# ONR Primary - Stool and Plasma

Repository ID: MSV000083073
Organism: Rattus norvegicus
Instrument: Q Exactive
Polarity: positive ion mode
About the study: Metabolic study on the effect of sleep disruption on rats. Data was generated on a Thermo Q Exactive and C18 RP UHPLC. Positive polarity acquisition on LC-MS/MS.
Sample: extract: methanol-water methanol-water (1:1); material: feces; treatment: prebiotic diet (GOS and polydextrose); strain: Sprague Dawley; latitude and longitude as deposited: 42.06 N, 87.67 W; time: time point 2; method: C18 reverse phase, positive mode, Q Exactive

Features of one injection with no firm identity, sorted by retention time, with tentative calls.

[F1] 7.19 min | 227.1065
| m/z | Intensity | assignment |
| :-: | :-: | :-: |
| 59.023 | 4 |  |
| 90.977 | 50 |  |
| 91.055 | 20 | C7H7+ |
| 97.029 | 7 | C5H5O2+ |
| 105.070 | 7 | C8H9+ |
| 117.070 | 36 | C9H9+ |
| 121.065 | 18 | C8H9O+ |
| 123.044 | 10 | C7H7O2+ |
| 135.044 | 6 | C8H7O2+ loss of C7H8 |
| 143.085 | 9 | C11H11+ loss of C4H4O2 |
| 149.060 | 37 | C9H9O2+ loss of C6H6 |
| 167.085 | 12 | C13H11+ loss of C2H4O2 |
| 195.081 | 5 | C14H11O+ loss of CH4O |
| 209.046 | 5 |  |
| 212.083 | 11 | C14H12O2+• |
| 227.107 | 100 | C15H15O2+ (precursor) |
Result: Ion formula C15H15O2+; adduct and structure open.

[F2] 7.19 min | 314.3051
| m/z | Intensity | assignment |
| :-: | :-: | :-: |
| 57.071 | 6 | C4H9+ |
| 66.965 | 5 |  |
| 68.962 | 4 |  |
| 69.071 | 9 | C5H9+ |
| 86.097 | 14 | C5H12N+ |
| 99.938 | 4 |  |
| 102.989 | 6 |  |
| 104.107 | 100 | C5H14NO+ |
| 130.010 | 6 |  |
| 187.112 | 21 |  |
| 235.224 | 6 |  |
| 269.190 | 15 |  |
| 314.306 | 14 | C19H40NO2+ (precursor) |
Result: Tentative composition C19H40NO2+. A better scan would help confirm this.
Ranked candidates for C19H39NO2 [M+H]+: N-[(2R)-1-hydroxy-3-methylbutan-2-yl]tetradecanamide, CCCCCCCCCCCCCC(=O)NC(CO)C(C)C 0.14 | not listed 0.86

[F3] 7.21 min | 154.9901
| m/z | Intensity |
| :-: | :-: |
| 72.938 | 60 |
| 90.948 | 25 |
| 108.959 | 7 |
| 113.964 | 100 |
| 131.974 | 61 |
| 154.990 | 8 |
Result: Likely inorganic or metal-containing ion.

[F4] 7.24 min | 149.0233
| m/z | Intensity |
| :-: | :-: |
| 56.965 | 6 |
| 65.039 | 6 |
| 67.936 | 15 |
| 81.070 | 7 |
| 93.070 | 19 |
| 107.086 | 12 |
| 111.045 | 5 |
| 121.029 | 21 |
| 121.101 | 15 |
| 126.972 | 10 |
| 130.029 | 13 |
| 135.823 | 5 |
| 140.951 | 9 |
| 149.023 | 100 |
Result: Tentative composition C8H5O3+.

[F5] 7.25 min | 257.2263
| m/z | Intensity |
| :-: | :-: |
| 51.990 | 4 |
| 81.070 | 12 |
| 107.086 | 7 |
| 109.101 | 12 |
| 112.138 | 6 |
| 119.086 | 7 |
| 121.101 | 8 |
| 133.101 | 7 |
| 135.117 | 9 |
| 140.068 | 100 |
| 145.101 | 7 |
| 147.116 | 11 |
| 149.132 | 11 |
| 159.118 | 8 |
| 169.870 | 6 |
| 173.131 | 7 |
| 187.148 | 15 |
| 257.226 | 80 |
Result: Ion formula C19H29+; adduct and structure open.

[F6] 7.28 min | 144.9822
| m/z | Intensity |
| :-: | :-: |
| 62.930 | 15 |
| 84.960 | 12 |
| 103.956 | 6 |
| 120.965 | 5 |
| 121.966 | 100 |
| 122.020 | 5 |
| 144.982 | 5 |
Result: Probably not a sample metabolite as such: iron adduct ion, FeC3H7NO2+.

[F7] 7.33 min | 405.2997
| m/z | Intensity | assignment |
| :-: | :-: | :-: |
| 106.959 | 5 |  |
| 151.075 | 100 | C9H11O2+ |
| 191.106 | 9 | C12H15O2+ |
| 205.122 | 10 | C13H17O2+ |
| 285.170 | 7 |  |
| 302.748 | 6 |  |
| 317.190 | 6 |  |
Result: [M+H]+ of C25H40O4; a weak lead is 11'-Carboxy-gamma-chromanol, Cc1c(O)cc2c(c1C)OC(C)(CCCC(C)CCCC(C)CCC(=O)O)CC2 or something close to it. Likely class: Prenol lipids.
Ranked candidates for C25H40O4 [M+H]+: 11'-Carboxy-gamma-chromanol, Cc1c(O)cc2c(c1C)OC(C)(CCCC(C)CCCC(C)CCC(=O)O)CC2 0.70 | not listed 0.30

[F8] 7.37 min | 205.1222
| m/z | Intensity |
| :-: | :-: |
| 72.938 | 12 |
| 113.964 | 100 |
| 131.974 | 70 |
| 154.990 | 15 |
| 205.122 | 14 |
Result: Likely inorganic or metal-containing ion.

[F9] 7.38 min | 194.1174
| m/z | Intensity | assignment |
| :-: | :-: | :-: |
| 58.066 | 16 | C3H8N+ |
| 107.049 | 4 | C7H7O+ loss of C4H9NO |
| 135.044 | 54 | C8H7O2+ loss of C3H9N |
| 136.047 | 2 |  |
| 194.117 | 100 | C11H16NO2+ (precursor) |
Result: Tentatively (4-carboxyphenyl)methyl-trimethylazanium, C[N+](C)(C)Cc1ccc(C(=O)O)cc1 (C11H16NO2, [M]+).
Ranked candidates for C11H16NO2 [M]+: (4-carboxyphenyl)methyl-trimethylazanium, C[N+](C)(C)Cc1ccc(C(=O)O)cc1 0.58 | (3-carboxyphenyl)methyl-trimethylazanium, C[N+](C)(C)Cc1cccc(C(=O)O)c1 0.06 | not listed 0.36

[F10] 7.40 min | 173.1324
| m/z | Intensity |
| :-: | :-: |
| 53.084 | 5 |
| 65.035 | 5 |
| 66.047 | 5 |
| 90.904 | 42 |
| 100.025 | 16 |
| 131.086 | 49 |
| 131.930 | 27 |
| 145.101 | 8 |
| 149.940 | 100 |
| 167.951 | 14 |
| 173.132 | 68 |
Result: Ion formula C13H17+; adduct and structure open. A better scan would help confirm this. Some main peaks are unassigned, so the spectrum may be mixed.

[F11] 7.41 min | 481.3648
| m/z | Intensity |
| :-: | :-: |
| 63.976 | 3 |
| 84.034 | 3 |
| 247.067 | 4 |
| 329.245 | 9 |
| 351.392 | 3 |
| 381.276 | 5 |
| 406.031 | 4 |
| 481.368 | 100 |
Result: Tentative composition C30H50NaO3+. A better scan would help confirm this.

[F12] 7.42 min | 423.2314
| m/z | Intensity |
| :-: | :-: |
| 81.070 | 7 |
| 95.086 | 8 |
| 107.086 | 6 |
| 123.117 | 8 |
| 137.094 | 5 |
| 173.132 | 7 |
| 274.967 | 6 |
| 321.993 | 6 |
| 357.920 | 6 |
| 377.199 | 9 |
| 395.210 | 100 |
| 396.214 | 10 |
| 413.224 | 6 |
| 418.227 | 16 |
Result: Fragments with one fitting formula: 123.117 C9H15+, 107.086 C8H11+, 95.086 C7H11+, 81.070 C6H9+.

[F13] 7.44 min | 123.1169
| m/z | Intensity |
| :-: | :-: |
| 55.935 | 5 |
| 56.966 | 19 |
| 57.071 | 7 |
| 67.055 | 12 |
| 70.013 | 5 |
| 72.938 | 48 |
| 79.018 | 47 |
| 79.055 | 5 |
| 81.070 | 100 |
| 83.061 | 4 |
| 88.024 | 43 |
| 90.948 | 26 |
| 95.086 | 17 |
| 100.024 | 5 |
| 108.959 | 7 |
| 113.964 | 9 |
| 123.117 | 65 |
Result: Ion formula C9H15+; adduct and structure open.

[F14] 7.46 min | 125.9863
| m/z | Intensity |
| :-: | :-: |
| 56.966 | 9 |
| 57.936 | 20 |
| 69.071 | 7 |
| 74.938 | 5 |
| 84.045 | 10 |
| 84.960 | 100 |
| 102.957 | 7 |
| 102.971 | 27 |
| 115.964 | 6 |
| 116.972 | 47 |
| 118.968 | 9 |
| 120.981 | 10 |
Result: Likely inorganic or metal-containing ion.

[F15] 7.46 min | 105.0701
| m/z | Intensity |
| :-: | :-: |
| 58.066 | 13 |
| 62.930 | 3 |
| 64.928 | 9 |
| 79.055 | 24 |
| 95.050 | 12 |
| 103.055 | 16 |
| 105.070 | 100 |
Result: Ion formula C8H9+; adduct and structure open.

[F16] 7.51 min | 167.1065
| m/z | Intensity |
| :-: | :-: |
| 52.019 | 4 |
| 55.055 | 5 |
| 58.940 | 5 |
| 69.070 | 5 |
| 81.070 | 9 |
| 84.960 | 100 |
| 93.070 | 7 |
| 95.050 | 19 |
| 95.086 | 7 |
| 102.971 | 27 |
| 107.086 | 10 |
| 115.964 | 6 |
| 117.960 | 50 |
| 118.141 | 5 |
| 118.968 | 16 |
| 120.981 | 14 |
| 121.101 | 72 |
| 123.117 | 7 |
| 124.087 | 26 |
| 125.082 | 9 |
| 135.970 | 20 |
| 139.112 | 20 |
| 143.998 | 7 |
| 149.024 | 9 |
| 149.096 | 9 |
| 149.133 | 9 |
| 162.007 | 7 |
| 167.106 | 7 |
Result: Ion formula C10H15O2+; adduct and structure open. Some main peaks are unassigned, so the spectrum may be mixed.

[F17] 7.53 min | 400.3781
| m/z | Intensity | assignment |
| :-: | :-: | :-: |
| 66.983 | 5 |  |
| 81.071 | 5 | C6H9+ |
| 95.086 | 6 | C7H11+ |
| 311.294 | 100 | C20H39O2+ loss of C4H11NO |
| 312.298 | 10 |  |
| 395.210 | 9 |  |
| 400.378 | 28 | C24H50NO3+ (precursor) |
Result: [M]+ of C24H50NO3; a weak lead is 2-hydroxyethyl-dimethyl-(2-octadecanoyloxyethyl)azanium, CCCCCCCCCCCCCCCCCC(=O)OCC[N+](C)(C)CCO or something close to it.
Ranked candidates for C24H50NO3 [M]+: 2-hydroxyethyl-dimethyl-(2-octadecanoyloxyethyl)azanium, CCCCCCCCCCCCCCCCCC(=O)OCC[N+](C)(C)CCO 0.57 | not listed 0.43

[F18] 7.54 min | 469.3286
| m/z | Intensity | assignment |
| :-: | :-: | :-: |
| 54.063 | 2 |  |
| 321.277 | 3 | C19H38NaO2+ |
| 369.276 | 45 | C23H38NaO2+ |
| 370.278 | 3 |  |
| 451.315 | 5 |  |
| 469.328 | 100 | C28H46NaO4+ (precursor) |
Result: Tentative composition C28H46NaO4+. A better scan would help confirm this.

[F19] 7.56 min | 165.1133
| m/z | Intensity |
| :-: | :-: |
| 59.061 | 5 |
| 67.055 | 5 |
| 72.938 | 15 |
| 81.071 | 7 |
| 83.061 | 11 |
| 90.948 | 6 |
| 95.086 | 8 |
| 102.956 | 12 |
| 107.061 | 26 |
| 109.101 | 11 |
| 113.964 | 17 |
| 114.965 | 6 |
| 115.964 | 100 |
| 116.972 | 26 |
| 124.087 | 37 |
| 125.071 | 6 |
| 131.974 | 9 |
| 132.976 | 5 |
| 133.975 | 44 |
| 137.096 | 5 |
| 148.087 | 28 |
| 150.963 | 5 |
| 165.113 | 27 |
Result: Tentative composition C8H13N4+. Some main peaks are unassigned, so the spectrum may be mixed.
